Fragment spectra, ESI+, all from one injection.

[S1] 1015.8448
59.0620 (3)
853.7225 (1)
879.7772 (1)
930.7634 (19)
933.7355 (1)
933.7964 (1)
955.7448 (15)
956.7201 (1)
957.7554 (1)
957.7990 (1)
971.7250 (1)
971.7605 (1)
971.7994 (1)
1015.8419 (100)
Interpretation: Best ion formula, uncertain: C65H111N2O6+. Another ion of the same compound would help confirm this. Retention time: 625 s.
Fragment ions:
  879.7772 C58H103O5+
  930.7634 C64H100NO3+
  933.7964 C60H105N2O5+
  957.7990 C62H105N2O5+
  1015.8419 C65H111N2O6+ (precursor)

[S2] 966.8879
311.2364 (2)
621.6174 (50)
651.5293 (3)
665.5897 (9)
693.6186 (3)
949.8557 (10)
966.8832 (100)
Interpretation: Likely formula C63H112O5 ([M+NH4]+, ion C63H116NO5+). Class: Glycerolipids. Retention time: 687 s.
Fragment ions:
  311.2364 C22H31O+
  621.6174 C41H81O3+
  665.5897 C45H77O3+
  693.6186 C47H81O3+
  949.8557 C63H113O5+
  966.8832 C63H116NO5+ (precursor)

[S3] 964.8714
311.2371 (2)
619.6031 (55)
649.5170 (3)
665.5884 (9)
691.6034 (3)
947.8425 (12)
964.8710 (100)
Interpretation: Likely formula C63H110O5 ([M+NH4]+, ion C63H114NO5+). Retention time: 672 s.
Fragment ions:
  311.2371 C22H31O+
  619.6031 C41H79O3+
  665.5884 C45H77O3+
  691.6034 C47H79O3+
  947.8425 C63H111O5+
  964.8710 C63H114NO5+ (precursor)

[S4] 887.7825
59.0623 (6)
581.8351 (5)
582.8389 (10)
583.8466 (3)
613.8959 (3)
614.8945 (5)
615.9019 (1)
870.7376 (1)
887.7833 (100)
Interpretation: Ion formula C55H103N2O6+; adduct and structure open. Another ion of the same compound would help confirm this. Retention time: 614 s.

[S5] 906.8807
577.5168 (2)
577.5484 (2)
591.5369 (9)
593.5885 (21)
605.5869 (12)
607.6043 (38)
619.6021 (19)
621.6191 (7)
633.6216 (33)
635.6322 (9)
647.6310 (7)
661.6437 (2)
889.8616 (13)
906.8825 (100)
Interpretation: Best ion formula, uncertain: C58H116NO5+. Retention time: 703 s.
Fragment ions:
  593.5885 C39H77O3+
  605.5869 C40H77O3+
  607.6043 C40H79O3+
  619.6021 C41H79O3+
  621.6191 C41H81O3+
  635.6322 C42H83O3+
  647.6310 C43H83O3+
  889.8616 C58H113O5+
  906.8825 C58H116NO5+ (precursor)

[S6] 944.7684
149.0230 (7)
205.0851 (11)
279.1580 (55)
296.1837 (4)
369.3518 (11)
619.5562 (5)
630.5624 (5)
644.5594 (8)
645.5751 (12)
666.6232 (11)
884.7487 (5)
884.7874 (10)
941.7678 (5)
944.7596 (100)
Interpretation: Best ion formula, uncertain: C61H102NO6+. Retention time: 650 s.
Fragment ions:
  149.0230 C8H5O3+
  205.0851 C12H13O3+
  279.1580 C16H23O4+
  296.1837 C16H26NO4+
  369.3518 C27H45+
  644.5594 C41H74NO4+
  884.7487 C59H98NO4+
  944.7596 C61H102NO6+ (precursor)

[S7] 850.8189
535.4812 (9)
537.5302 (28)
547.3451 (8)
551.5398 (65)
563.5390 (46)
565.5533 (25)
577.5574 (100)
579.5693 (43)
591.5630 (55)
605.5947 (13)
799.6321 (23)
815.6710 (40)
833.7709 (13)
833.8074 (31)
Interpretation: Best ion formula, uncertain: C54H108NO5+. Retention time: 669 s.
Fragment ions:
  551.5398 C36H71O3+
  563.5390 C37H71O3+
  565.5533 C37H73O3+
  577.5574 C38H73O3+
  579.5693 C38H75O3+

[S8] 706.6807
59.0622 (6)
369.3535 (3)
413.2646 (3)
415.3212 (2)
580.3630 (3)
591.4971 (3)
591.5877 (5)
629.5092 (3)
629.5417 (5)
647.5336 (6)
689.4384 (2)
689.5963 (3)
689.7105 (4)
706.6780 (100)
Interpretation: Unassigned. Retention time: 516 s.

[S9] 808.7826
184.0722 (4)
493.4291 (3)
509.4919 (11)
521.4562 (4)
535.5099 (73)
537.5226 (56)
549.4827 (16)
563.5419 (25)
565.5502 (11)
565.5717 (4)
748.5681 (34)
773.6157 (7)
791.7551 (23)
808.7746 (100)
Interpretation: Likely formula C51H98O5 ([M+NH4]+, ion C51H102NO5+). Class: Glycerolipids. Retention time: 649 s.
Fragment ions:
  509.4919 C33H65O3+
  535.5099 C35H67O3+
  537.5226 C35H69O3+
  563.5419 C37H71O3+
  808.7746 C51H102NO5+ (precursor)

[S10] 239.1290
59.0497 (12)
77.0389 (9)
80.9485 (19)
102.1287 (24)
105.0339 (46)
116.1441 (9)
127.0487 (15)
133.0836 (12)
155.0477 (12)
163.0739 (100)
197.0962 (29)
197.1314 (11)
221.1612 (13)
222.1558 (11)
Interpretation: Best ion formula, uncertain: C13H19O4+. Retention time: 721 s.

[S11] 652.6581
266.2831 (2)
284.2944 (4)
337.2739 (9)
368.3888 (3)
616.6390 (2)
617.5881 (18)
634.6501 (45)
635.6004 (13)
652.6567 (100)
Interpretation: A weak lead: Cer 42:0;O2, C42H85NO3, [M+H]+. Retention time: 549 s.
Fragment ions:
  284.2944 C18H38NO+
  368.3888 C24H50NO+
  616.6390 C42H82NO+
  634.6501 C42H84NO2+
  652.6567 C42H86NO3+ (precursor)

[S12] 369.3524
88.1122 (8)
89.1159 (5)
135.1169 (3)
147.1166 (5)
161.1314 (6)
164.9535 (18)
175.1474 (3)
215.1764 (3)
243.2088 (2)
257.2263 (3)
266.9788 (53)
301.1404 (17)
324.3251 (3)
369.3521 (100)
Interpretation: Ion formula C27H45+; adduct and structure open. Retention time: 553 s.

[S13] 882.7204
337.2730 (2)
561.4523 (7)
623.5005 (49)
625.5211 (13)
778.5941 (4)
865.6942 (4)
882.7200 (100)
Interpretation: Likely formula C55H92O7 ([M+NH4]+, ion C55H96NO7+). Class: Glycerolipids. Retention time: 565 s.
Fragment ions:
  337.2730 C21H37O3+
  561.4523 C35H61O5+
  623.5005 C41H67O4+
  625.5211 C41H69O4+
  865.6942 C55H93O7+
  882.7200 C55H96NO7+ (precursor)

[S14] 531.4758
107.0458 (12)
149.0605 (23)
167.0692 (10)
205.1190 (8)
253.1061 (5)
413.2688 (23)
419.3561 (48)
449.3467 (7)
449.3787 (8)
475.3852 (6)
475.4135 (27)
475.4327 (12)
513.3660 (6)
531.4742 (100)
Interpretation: Best ion formula, uncertain: C35H63O3+. Another ion of the same compound would help confirm this. Retention time: 495 s.

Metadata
Species: Mus musculus
Study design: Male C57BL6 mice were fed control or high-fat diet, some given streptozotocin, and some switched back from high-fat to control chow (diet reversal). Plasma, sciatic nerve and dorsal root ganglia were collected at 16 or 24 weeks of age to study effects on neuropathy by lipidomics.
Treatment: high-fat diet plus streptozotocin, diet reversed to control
Strain: C57BL/6
Material: plasma
Time: 24 weeks of age
Data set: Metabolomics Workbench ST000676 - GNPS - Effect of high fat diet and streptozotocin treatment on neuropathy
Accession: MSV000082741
